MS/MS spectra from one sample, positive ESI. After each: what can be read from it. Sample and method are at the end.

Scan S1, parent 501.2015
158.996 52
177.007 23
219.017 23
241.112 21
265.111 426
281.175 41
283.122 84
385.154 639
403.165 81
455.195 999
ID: Mass differences fit CH2O2 to 455.195. Formula candidates: C21H33N4O8S+, score 0.15. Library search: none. Eluted at 5.1 min.

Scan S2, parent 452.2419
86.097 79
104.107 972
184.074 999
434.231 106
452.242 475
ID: C20H39NO8P+; most likely C20H38NO8P as [M+H]+. No structure assigned. Likely class: Glycerophospholipids. Estimated probability 0.84. Eluted at 5.3 min.
Peaks:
  452.242 = C20H39NO8P+ precursor
  434.231 = C20H37NO7P+
  184.074 = C5H15NO4P+
  104.107 = C5H14NO+
  86.097 = C5H12N+

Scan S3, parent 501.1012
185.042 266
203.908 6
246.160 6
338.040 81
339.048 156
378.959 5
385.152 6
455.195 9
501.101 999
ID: [M+Na]+ of C22H22O12; a weak lead is Isorhamnetin-3-O-glucoside, COc1cc(-c2oc3cc(O)cc(O)c3c(=O)c2OC2OC(CO)C(O)C(O)C2O)ccc1O or something close to it. Likely class: Flavonoids. Estimated probability 0.65. Eluted at 4.8 min.
Peaks:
  501.101 = C22H22NaO12+ precursor
  339.048 = C16H12NaO7+
  338.040 = C16H11NaO7+•
  185.042 = C6H10NaO5+
Chance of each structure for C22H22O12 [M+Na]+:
  Isorhamnetin-3-O-glucoside, COc1cc(-c2oc3cc(O)cc(O)c3c(=O)c2OC2OC(CO)C(O)C(O)C2O)ccc1O 0.65
  Rhamnetin 3-galactoside, COc1cc(O)c2c(=O)c(OC3OC(CO)C(O)C(O)C3O)c(-c3ccc(O)c(O)c3)oc2c1 0.20
  other 0.15

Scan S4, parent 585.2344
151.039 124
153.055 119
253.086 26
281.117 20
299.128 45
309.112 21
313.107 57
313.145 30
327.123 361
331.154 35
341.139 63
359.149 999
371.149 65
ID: C31H37O11+; most likely C31H36O11 as [M+H]+. No structure assigned. Estimated probability 0.78. Eluted at 4.9 min.
Peaks:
  371.149 = C21H23O6+
  359.149 = C20H23O6+
  341.139 = C20H21O5+
  327.123 = C19H19O5+
  313.107 = C18H17O5+
  299.128 = C18H19O4+
  153.055 = C8H9O3+
  151.039 = C8H7O3+

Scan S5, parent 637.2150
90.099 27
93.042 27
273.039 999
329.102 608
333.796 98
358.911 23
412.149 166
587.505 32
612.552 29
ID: C30H37O15+; most likely C30H36O15 as [M+H]+. No structure assigned. A better scan would help confirm this. Estimated probability 0.85. Eluted at 5.7 min.
Peaks:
  329.102 = C18H17O6+
  273.039 = C14H9O6+

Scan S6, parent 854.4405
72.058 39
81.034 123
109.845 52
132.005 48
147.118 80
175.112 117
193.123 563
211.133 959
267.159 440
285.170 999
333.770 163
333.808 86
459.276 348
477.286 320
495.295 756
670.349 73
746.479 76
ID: Tentative composition C39H68NO19+. Estimated probability 0.68. Eluted at 5.5 min.
Peaks:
  670.349 = C26H56NO18+
  495.295 = C27H43O8+
  477.286 = C27H41O7+
  459.276 = C27H39O6+
  285.170 = C15H25O5+
  267.159 = C15H23O4+
  211.133 = C12H19O3+
  193.123 = C12H17O2+
  175.112 = C12H15O+
  81.034 = C5H5O+

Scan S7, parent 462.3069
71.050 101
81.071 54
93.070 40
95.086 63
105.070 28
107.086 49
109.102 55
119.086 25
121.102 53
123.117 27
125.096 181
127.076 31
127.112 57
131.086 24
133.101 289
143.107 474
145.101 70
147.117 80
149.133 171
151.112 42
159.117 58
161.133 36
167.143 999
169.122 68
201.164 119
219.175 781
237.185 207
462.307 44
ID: C23H44NO8+; most likely C23H40O8 as [M+NH4]+. No structure assigned. Estimated probability 0.81. Eluted at 5.1 min.
Peaks:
  462.307 = C23H44NO8+ precursor
  237.185 = C15H25O2+
  219.175 = C15H23O+
  201.164 = C15H21+
  169.122 = C10H17O2+
  167.143 = C11H19O+
  159.117 = C12H15+
  151.112 = C10H15O+
  149.133 = C11H17+
  147.117 = C11H15+
  145.101 = C11H13+
  143.107 = C8H15O2+
  133.101 = C10H13+
  127.112 = C8H15O+
  125.096 = C8H13O+
  121.102 = C9H13+
  109.102 = C8H13+
  107.086 = C8H11+
  95.086 = C7H11+
  81.071 = C6H9+
  71.050 = C4H7O+

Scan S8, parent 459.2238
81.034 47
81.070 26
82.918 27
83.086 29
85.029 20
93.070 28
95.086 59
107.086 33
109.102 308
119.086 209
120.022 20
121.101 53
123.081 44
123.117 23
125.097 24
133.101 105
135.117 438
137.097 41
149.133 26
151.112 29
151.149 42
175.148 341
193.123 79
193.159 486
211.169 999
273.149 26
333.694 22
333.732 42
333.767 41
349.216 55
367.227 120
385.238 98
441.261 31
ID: [M+H]+ of C22H34O10; a weak lead is CC1=CC(=O)CC(C)(C)C1CCC(C)OC1OC(COC(=O)CC(=O)O)C(O)C(O)C1O or something close to it. Likely class: Fatty Acyls. Estimated probability 0.68. Eluted at 5.2 min.
Peaks:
  211.169 = C13H23O2+
  193.159 = C13H21O+
  193.123 = C12H17O2+
  175.148 = C13H19+
  151.149 = C11H19+
  137.097 = C9H13O+
  135.117 = C10H15+
  133.101 = C10H13+
  123.081 = C8H11O+
  121.101 = C9H13+
  119.086 = C9H11+
  109.102 = C8H13+
  95.086 = C7H11+
  81.034 = C5H5O+
Chance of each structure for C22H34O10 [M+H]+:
  CC1=CC(=O)CC(C)(C)C1CCC(C)OC1OC(COC(=O)CC(=O)O)C(O)C(O)C1O 0.68
  other 0.32

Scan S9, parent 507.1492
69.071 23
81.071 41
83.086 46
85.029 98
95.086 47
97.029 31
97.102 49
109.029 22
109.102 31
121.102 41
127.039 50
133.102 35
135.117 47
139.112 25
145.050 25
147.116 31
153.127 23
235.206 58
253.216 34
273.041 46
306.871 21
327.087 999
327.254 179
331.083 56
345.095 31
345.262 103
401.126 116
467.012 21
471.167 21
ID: Tentative composition C24H27O12+. Estimated probability 0.90. Eluted at 5.2 min.
Peaks:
  331.083 = C17H15O7+
  327.087 = C18H15O6+
  273.041 = C14H9O6+
  135.117 = C10H15+
  127.039 = C6H7O3+
  121.102 = C9H13+
  97.102 = C7H13+
  95.086 = C7H11+
  85.029 = C4H5O2+
  83.086 = C6H11+
  81.071 = C6H9+
Chance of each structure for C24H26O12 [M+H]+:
  Caryatin glucoside, COc1c(-c2ccc(COC3OC(CO)C(O)C(O)C3O)c(O)c2)oc2cc(O)cc(OC)c2c1=O 0.15
  other 0.85

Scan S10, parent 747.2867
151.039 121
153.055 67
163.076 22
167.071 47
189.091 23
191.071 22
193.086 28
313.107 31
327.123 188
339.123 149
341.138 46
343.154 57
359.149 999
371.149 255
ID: Tentative composition C37H47O16+. Estimated probability 0.73. Eluted at 5.1 min.
Peaks:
  371.149 = C21H23O6+
  359.149 = C20H23O6+
  343.154 = C20H23O5+
  341.138 = C20H21O5+
  339.123 = C20H19O5+
  327.123 = C19H19O5+
  167.071 = C9H11O3+
  153.055 = C8H9O3+
  151.039 = C8H7O3+

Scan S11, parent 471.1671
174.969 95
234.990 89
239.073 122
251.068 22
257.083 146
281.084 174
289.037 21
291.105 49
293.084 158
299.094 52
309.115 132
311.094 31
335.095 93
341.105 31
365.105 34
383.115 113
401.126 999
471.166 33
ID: Tentative composition C25H27O9+. A better scan would help confirm this. Eluted at 5.1 min.

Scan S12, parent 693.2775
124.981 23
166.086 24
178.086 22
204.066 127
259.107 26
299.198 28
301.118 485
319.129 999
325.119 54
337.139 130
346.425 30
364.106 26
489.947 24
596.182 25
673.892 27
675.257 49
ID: C35H41N4O11+; most likely C35H40N4O11 as [M+H]+. No structure assigned. Likely class: Tetrapyrroles and derivatives. Estimated probability 0.74. Eluted at 4.7 min.
Peaks:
  337.139 = C16H21N2O6+
  325.119 = C18H17N2O4+
  319.129 = C16H19N2O5+
  301.118 = C16H17N2O4+
  204.066 = C11H10NO3+
Chance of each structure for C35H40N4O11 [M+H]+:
  COC(=O)C1C(=O)c2c([nH]c(Cc3[nH]c(C=O)c(C)c3CCO)c2C)C1c1[nH]c(C=C2NC(=O)C(C(O)CO)=C2CO)c(C)c1CCC(=O)O (in silico) 0.11
  other 0.89

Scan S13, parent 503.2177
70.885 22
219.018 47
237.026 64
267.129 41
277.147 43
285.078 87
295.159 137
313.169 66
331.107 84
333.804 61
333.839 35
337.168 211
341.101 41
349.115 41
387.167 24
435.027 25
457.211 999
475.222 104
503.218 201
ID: Mass differences fit CO to 475.222, CH2O2 to 457.211. Formula: undetermined. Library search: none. Eluted at 5.6 min.

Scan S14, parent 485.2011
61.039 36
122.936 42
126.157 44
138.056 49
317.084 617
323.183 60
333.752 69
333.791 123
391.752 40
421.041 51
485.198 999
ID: Tentative composition C21H34NaO11+. A better scan would help confirm this. Estimated probability 0.67. Eluted at 5.5 min.
Peaks:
  485.198 = C21H34NaO11+ precursor
  323.183 = C16H28NaO5+
  317.084 = C11H18NaO9+

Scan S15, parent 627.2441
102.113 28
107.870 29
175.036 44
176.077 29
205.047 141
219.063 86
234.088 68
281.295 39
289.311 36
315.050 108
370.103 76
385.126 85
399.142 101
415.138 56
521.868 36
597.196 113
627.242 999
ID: Tentative composition C31H40NaO12+. A better scan would help confirm this. Estimated probability 0.68. Eluted at 4.9 min.
Peaks:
  627.242 = C31H40NaO12+ precursor
  597.196 = C29H34NaO12+
  399.142 = C20H24NaO7+
  385.126 = C19H22NaO7+
  315.050 = C16H11O7+
  234.088 = C11H15NaO4+•
  219.063 = C10H12NaO4+
  205.047 = C9H10NaO4+
  175.036 = C8H8NaO3+

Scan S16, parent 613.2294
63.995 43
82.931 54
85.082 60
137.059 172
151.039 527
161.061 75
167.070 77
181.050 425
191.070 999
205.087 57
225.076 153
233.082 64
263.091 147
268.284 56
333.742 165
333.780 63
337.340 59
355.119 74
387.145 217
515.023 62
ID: C32H37O12+; most likely C32H36O12 as [M+H]+. No structure assigned. Likely class: Furanoid lignans. Estimated probability 0.89. Eluted at 5.3 min.
Peaks:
  387.145 = C21H23O7+
  355.119 = C20H19O6+
  263.091 = C14H15O5+
  233.082 = C13H13O4+
  225.076 = C11H13O5+
  191.070 = C11H11O3+
  181.050 = C9H9O4+
  167.070 = C9H11O3+
  161.061 = C10H9O2+
  151.039 = C8H7O3+
  137.059 = C8H9O2+

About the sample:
Organism: Hypericum kalmianum
MS platform: Orbitrap Fusion
Setting: botanical garden, adult live plants
Material: leaf
Project: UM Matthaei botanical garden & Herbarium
